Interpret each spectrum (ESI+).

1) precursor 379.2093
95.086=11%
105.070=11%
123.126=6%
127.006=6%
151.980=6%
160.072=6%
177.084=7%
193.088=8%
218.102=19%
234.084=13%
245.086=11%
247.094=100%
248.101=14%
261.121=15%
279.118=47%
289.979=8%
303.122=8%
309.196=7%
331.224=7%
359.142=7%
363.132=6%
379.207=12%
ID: Low-mass fragments fit 105.070 C8H9+, 95.086 C7H11+. It comes off at 4.8 min.

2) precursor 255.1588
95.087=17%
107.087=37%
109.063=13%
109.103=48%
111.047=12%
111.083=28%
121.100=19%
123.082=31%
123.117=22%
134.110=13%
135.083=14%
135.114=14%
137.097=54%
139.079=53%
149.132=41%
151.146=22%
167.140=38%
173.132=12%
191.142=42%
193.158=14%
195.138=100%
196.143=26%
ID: Ion formula C14H23O4+; adduct and structure open. This scan alone may not settle the call. It comes off at 4.7 min.

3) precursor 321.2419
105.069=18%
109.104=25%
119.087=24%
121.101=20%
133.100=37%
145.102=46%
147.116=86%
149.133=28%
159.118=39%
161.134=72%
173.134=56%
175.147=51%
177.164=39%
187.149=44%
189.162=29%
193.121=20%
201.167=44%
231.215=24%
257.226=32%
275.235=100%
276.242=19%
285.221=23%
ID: Likely formula C20H32O3 ([M+H]+, ion C20H33O3+). It comes off at 4.4 min.
Peak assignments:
- m/z 285.221 C20H29O+ (2 H2O lost)
- m/z 257.226 C19H29+ (CH2O2 + H2O lost)
- m/z 187.149 C14H19+
- m/z 177.164 C13H21+
- m/z 173.134 C13H17+
- m/z 161.134 C12H17+
- m/z 159.118 C12H15+
- m/z 149.133 C11H17+
- m/z 147.116 C11H15+
- m/z 145.102 C11H13+
- m/z 121.101 C9H13+
- m/z 119.087 C9H11+

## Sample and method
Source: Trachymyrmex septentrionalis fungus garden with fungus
Acquired on: maXis
Sample: strain: JKS1884; method: C18 reverse phase, ESI positive, maXis Q-TOF; extract: dichloromethane-methanol 2:1; material: fungus garden
Dataset: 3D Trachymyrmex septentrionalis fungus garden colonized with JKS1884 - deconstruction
